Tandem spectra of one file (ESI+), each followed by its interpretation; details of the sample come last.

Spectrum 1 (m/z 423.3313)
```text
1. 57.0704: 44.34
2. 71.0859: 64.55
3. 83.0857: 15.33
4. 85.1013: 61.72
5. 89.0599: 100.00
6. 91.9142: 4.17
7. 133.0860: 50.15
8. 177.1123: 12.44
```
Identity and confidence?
Tentatively CCCCCCCCCCOCCOCCOCCOCCOCCOCCO or a related isomer (C22H46O7, [M+H]+). Class: Organooxygen compounds. Elutes at 6.0 min.
Assigned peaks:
57.0704: C4H9+
71.0859: C5H11+
83.0857: C6H11+
85.1013: C6H13+
89.0599: C4H9O2+
133.0860: C6H13O3+
177.1123: C8H17O4+
Chance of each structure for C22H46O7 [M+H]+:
0.60 CCCCCCCCCCOCCOCCOCCOCCOCCOCCO
0.40 something else

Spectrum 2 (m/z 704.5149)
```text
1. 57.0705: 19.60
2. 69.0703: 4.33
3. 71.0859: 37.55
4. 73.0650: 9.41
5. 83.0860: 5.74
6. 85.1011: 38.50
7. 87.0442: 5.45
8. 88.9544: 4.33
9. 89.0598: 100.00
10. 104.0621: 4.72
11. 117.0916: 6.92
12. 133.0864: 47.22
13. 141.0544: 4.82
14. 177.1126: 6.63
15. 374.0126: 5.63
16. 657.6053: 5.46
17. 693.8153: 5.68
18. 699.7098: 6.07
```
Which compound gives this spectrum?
Tentatively CCCCCCCCCCOCCOCCOCCOCCOCCOCCOCCOCCOCCOCCOCCOCCO or a related isomer (C34H70O13, [M+NH4]+). Class: Organooxygen compounds. Elutes at 6.0 min.
Assigned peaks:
57.0705: C4H9+
69.0703: C5H9+
71.0859: C5H11+
73.0650: C4H9O+
83.0860: C6H11+
85.1011: C6H13+
87.0442: C4H7O2+
89.0598: C4H9O2+
117.0916: C6H13O2+
133.0864: C6H13O3+
141.0544: C7H9O3+
177.1126: C8H17O4+
Chance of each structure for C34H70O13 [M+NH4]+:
0.57 CCCCCCCCCCOCCOCCOCCOCCOCCOCCOCCOCCOCCOCCOCCOCCO
0.43 something else

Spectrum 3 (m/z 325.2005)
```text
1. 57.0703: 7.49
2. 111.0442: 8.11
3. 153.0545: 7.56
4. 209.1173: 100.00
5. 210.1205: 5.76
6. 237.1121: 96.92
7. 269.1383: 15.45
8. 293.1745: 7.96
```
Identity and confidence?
Likely formula C18H28O5 ([M+H]+, ion C18H29O5+). Elutes at 6.0 min.
Assigned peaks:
57.0703: C4H9+
111.0442: C6H7O2+
153.0545: C8H9O3+
209.1173: C12H17O3+
237.1121: C13H17O4+ (C5H12O lost)
269.1383: C14H21O5+ (C4H8 lost)
293.1745: C17H25O4+ (CH4O lost)

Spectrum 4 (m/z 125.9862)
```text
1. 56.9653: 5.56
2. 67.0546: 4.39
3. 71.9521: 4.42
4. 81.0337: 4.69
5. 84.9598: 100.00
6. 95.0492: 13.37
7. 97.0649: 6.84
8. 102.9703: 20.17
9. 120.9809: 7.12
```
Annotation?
Reads as calcium adduct ion (CaC3H4NO2+). Elutes at 6.0 min.

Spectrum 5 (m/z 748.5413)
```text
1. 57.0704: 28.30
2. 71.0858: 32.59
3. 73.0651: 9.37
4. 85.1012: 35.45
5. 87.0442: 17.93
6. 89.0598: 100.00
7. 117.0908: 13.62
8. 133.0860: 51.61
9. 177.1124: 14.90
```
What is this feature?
Tentatively CCCCCCCCCCOCCOCCOCCOCCOCCOCCOCCOCCOCCOCCOCCOCCOCCO or a related isomer (C36H74O14, [M+NH4]+). Class: Organooxygen compounds. Elutes at 6.0 min.
Assigned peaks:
57.0704: C4H9+
71.0858: C5H11+
73.0651: C4H9O+
85.1012: C6H13+
87.0442: C4H7O2+
89.0598: C4H9O2+
117.0908: C6H13O2+
133.0860: C6H13O3+
177.1124: C8H17O4+
Chance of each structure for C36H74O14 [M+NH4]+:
0.61 CCCCCCCCCCOCCOCCOCCOCCOCCOCCOCCOCCOCCOCCOCCOCCOCCO
0.39 something else

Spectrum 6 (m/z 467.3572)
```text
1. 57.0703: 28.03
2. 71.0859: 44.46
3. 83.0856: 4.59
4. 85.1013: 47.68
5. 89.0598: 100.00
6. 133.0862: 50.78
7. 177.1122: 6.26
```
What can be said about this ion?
Tentatively CCCCCCCCCCOCCOCCOCCOCCOCCOCCOCCO or a related isomer (C24H50O8, [M+H]+). Class: Organooxygen compounds. Elutes at 6.0 min.
Assigned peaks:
57.0703: C4H9+
71.0859: C5H11+
83.0856: C6H11+
85.1013: C6H13+
89.0598: C4H9O2+
133.0862: C6H13O3+
177.1122: C8H17O4+
Chance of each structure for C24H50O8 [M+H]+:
0.56 CCCCCCCCCCOCCOCCOCCOCCOCCOCCOCCO
0.44 something else

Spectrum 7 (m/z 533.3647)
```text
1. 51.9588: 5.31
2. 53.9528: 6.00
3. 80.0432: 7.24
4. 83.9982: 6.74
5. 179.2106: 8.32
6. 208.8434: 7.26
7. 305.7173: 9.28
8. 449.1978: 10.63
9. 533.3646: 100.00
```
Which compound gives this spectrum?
Ion formula C26H54NaO9+; adduct and structure open. Another ion of the same compound would help confirm this. Elutes at 6.1 min.

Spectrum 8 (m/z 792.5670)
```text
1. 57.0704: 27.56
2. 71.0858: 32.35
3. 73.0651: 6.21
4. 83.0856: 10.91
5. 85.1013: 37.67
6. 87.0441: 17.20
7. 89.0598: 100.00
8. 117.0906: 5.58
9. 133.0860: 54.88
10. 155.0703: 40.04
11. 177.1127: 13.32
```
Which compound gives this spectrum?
Tentatively CCCCCCCCCCOCCOCCOCCOCCOCCOCCOCCOCCOCCOCCOCCOCCOCCOCCO or a related isomer (C38H78O15, [M+NH4]+). Elutes at 6.1 min.
Assigned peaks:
57.0704: C4H9+
71.0858: C5H11+
73.0651: C4H9O+
83.0856: C6H11+
85.1013: C6H13+
87.0441: C4H7O2+
89.0598: C4H9O2+
117.0906: C6H13O2+
133.0860: C6H13O3+
155.0703: C8H11O3+
177.1127: C8H17O4+
Chance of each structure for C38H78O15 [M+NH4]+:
0.64 CCCCCCCCCCOCCOCCOCCOCCOCCOCCOCCOCCOCCOCCOCCOCCOCCOCCO
0.36 something else

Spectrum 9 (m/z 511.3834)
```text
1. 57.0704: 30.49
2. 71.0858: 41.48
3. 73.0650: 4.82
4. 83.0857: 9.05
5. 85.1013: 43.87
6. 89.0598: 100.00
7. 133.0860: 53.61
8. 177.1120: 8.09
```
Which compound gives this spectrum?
Tentatively CCCCCCCCCCOCCOCCOCCOCCOCCOCCOCCOCCO or a related isomer (C26H54O9, [M+H]+). Class: Organooxygen compounds. Elutes at 6.1 min.
Assigned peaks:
57.0704: C4H9+
71.0858: C5H11+
73.0650: C4H9O+
83.0857: C6H11+
85.1013: C6H13+
89.0598: C4H9O2+
133.0860: C6H13O3+
177.1120: C8H17O4+
Chance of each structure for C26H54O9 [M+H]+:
0.62 CCCCCCCCCCOCCOCCOCCOCCOCCOCCOCCOCCO
0.38 something else

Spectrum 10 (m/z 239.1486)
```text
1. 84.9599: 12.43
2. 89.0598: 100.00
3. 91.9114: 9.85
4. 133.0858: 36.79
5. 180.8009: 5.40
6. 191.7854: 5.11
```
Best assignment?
Likely pentaethylene glycol, OCCOCCOCCOCCOCCO or a close isomer (C10H22O6, [M+H]+). Class: Organooxygen compounds. Elutes at 6.1 min.
Assigned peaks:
89.0598: C4H9O2+
133.0858: C6H13O3+
Chance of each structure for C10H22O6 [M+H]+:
0.42 pentaethylene glycol, OCCOCCOCCOCCOCCO
0.58 something else

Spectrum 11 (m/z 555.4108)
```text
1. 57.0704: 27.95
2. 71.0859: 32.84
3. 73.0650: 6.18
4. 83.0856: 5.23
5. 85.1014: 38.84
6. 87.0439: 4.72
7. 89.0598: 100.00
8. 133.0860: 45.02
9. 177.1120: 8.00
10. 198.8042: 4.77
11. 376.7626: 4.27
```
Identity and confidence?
Tentatively CCCCCCCCCCOCCOCCOCCOCCOCCOCCOCCOCCOCCO or a related isomer (C28H58O10, [M+H]+). Class: Organooxygen compounds. Elutes at 6.1 min.
Assigned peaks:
57.0704: C4H9+
71.0859: C5H11+
73.0650: C4H9O+
83.0856: C6H11+
85.1014: C6H13+
87.0439: C4H7O2+
89.0598: C4H9O2+
133.0860: C6H13O3+
177.1120: C8H17O4+
Chance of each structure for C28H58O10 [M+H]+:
0.53 CCCCCCCCCCOCCOCCOCCOCCOCCOCCOCCOCCOCCO
0.06 CC(C)CCCCCCCOCCOCCOCCOCCOCCOCCOCCOCCOCCO
0.41 something else

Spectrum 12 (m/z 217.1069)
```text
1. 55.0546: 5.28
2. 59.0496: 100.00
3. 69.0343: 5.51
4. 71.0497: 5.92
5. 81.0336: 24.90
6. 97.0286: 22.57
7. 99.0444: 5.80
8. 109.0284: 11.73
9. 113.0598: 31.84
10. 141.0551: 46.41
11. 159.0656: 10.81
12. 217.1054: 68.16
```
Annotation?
By mass alone: 141.0551 C7H9O3+, 113.0598 C6H9O2+, 99.0444 C5H7O2+, 97.0286 C5H5O2+, 81.0336 C5H5O+, 71.0497 C4H7O+, 69.0343 C4H5O+, 59.0496 C3H7O+, 55.0546 C4H7+. No formula scored well. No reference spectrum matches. Elutes at 6.1 min.

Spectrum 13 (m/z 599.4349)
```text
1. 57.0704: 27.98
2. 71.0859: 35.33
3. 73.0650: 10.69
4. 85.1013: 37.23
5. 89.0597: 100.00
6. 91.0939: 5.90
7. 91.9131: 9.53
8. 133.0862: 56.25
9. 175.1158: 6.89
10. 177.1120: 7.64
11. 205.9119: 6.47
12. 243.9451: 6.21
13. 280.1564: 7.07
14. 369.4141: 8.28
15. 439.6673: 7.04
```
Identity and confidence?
Tentatively CCCCCCCCCCOCCOCCOCCOCCOCCOCCOCCOCCOCCOCCO or a related isomer (C30H62O11, [M+H]+). Class: Organooxygen compounds. Elutes at 6.1 min.
Assigned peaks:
57.0704: C4H9+
71.0859: C5H11+
73.0650: C4H9O+
85.1013: C6H13+
89.0597: C4H9O2+
133.0862: C6H13O3+
177.1120: C8H17O4+
Chance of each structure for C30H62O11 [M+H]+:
0.58 CCCCCCCCCCOCCOCCOCCOCCOCCOCCOCCOCCOCCOCCO
0.03 CCCCCCC(CCC)OCCOCCOCCOCCOCCOCCOCCOCCOCCOCCO
0.39 something else

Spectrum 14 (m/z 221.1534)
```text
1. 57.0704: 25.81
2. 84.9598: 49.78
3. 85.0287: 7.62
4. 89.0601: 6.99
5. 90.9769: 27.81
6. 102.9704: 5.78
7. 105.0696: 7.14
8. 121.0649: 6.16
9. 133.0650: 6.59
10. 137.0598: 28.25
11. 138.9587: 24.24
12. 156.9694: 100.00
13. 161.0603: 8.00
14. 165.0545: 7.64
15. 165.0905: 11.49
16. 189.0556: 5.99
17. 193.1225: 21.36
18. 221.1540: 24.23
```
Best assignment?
Tentative composition C14H21O2+. Some main peaks are unassigned, so the spectrum may be mixed. Elutes at 6.1 min.

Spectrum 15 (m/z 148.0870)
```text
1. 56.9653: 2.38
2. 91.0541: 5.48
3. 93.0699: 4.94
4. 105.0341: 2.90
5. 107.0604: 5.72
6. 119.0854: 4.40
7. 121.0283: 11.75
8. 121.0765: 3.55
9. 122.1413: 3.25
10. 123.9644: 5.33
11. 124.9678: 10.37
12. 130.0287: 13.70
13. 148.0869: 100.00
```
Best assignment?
Tentative composition C8H10N3+. Elutes at 6.1 min.

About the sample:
Source: Homo sapiens
Instrument: Q Exactive
Time: 16:00 h
Material: saliva
Extract: 80% methanol
Data set: SEED - Saliva Dataset
